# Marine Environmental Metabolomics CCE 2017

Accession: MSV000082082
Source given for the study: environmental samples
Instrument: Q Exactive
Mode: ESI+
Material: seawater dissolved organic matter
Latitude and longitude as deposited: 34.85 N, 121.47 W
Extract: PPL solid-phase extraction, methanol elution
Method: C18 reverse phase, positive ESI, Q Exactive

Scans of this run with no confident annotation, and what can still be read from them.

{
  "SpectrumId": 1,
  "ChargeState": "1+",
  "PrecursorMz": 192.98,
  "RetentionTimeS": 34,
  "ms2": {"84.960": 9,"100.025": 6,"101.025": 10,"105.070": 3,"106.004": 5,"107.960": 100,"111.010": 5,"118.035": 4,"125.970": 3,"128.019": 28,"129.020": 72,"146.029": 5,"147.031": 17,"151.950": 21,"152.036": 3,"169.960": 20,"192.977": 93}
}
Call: Reads as inorganic or metal-containing ion.

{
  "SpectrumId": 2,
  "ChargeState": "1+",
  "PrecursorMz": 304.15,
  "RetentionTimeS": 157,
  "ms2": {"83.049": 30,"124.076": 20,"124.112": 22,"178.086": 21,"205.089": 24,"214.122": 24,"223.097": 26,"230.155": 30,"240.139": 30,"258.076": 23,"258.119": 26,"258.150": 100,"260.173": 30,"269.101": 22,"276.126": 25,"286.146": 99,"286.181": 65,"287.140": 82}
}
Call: Fragments with one fitting formula: 124.076 C7H10NO+, 83.049 C5H7O+. No formula scored well. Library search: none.

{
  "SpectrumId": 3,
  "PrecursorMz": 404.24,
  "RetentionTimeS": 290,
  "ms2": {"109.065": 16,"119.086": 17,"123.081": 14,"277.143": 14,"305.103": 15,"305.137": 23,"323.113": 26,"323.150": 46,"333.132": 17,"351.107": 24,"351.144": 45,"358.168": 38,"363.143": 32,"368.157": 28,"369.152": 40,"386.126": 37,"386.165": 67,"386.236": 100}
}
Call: Fragments with one fitting formula: 123.081 C8H11O+, 119.086 C9H11+, 109.065 C7H9O+. No formula scored well. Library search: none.

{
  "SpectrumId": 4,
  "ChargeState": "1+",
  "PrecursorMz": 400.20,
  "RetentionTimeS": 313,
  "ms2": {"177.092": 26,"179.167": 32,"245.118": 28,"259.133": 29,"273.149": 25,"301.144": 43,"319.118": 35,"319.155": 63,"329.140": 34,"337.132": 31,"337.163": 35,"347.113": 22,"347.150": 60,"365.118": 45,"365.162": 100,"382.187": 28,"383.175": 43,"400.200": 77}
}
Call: No formula scored well. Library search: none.

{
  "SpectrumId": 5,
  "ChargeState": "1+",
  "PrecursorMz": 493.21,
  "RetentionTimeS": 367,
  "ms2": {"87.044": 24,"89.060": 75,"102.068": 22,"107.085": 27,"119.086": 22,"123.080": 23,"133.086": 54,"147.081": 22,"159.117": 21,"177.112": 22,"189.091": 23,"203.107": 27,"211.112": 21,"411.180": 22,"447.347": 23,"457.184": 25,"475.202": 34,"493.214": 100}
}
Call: Fragments with one fitting formula: 159.117 C12H15+, 119.086 C9H11+, 107.085 C8H11+, 89.060 C4H9O2+, 87.044 C4H7O2+. Often a marker: 89.060 (polyethylene glycol unit); isomers are possible. No formula scored well. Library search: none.

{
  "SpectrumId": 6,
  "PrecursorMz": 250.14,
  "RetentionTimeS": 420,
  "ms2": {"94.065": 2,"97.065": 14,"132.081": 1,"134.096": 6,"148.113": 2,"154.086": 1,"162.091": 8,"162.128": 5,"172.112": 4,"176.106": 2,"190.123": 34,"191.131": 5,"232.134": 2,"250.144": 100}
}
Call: Fragments with one fitting formula: 94.065 C6H8N+. No formula scored well. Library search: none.

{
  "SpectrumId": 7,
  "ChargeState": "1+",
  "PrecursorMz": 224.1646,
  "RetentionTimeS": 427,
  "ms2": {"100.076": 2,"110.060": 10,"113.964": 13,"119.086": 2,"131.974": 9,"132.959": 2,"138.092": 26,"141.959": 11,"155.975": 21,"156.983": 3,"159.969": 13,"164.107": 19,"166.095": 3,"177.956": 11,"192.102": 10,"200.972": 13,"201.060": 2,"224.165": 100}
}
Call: Fragments with one fitting formula: 138.092 C8H12NO+, 119.086 C9H11+. No formula scored well. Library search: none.

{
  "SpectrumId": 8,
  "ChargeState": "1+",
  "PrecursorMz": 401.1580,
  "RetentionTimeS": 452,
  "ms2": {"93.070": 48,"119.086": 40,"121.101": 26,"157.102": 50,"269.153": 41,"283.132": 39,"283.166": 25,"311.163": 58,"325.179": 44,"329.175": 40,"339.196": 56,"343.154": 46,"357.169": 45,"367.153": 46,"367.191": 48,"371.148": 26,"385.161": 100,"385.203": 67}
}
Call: Fragments with one fitting formula: 121.101 C9H13+, 119.086 C9H11+, 93.070 C7H9+. No formula scored well. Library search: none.
